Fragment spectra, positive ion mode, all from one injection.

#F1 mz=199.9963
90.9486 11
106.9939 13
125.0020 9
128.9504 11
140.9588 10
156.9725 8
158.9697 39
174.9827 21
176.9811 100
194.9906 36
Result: Likely inorganic or metal-containing ion. Elutes at 743 s.

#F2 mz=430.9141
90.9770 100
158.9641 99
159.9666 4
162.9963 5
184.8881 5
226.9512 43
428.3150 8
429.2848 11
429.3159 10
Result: Probably not a sample metabolite as such: salt cluster ion, C6H6O12Na7+. Elutes at 715 s.

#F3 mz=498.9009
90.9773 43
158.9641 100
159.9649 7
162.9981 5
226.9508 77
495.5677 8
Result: Probably not a sample metabolite as such: salt cluster ion, C7H3O10F6Na6+. Elutes at 722 s.

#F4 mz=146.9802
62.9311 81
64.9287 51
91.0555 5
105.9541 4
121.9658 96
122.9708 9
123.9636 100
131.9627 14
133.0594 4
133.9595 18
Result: Likely inorganic or metal-containing ion. Elutes at 730 s.

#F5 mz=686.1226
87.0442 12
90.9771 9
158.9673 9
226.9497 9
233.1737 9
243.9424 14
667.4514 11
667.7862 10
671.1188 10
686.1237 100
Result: Likely inorganic or metal-containing ion. This scan alone may not settle the call. Elutes at 702 s.

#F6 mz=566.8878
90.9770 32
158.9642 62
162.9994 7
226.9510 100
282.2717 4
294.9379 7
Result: Likely inorganic or metal-containing ion. Elutes at 724 s.

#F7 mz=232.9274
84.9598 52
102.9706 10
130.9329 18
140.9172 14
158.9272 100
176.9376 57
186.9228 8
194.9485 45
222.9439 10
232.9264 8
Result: Likely inorganic or metal-containing ion. Elutes at 737 s.

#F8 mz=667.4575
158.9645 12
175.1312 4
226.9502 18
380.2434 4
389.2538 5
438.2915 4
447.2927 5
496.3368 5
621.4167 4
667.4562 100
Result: Precursor loses C2H6O to 621.4167. Elutes at 697 s.

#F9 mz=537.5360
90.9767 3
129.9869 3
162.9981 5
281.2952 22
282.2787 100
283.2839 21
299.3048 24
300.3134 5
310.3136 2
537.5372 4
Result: Fragment formulas: 282.2787 C18H36NO+, 281.2952 C18H37N2+. [M+H]+ of C34H68N2O2; a weak lead is N-[2-(hexadecanoylamino)ethyl]hexadecanamide, CCCCCCCCCCCCCCCC(=O)NCCNC(=O)CCCCCCCCCCCCCCC or something close to it. Likely class: Fatty Acyls. Elutes at 700 s.
Candidates for C34H68N2O2 [M+H]+, with the chance of each: N-[2-(hexadecanoylamino)ethyl]hexadecanamide, CCCCCCCCCCCCCCCC(=O)NCCNC(=O)CCCCCCCCCCCCCCC 68%; not listed 32%

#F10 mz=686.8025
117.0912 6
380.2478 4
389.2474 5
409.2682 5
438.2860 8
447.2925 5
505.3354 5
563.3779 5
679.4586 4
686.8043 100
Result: Likely inorganic or metal-containing ion. This scan alone may not settle the call. Elutes at 711 s.

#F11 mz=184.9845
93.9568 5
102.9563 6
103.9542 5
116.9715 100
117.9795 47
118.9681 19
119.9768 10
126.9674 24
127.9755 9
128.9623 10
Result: Likely inorganic or metal-containing ion. Elutes at 705 s.

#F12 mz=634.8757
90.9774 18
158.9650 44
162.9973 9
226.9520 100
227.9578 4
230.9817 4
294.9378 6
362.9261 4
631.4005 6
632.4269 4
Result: Likely inorganic or metal-containing ion. Elutes at 710 s.

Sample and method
Sample origin: Mus musculus
Instrument: maXis
Preparation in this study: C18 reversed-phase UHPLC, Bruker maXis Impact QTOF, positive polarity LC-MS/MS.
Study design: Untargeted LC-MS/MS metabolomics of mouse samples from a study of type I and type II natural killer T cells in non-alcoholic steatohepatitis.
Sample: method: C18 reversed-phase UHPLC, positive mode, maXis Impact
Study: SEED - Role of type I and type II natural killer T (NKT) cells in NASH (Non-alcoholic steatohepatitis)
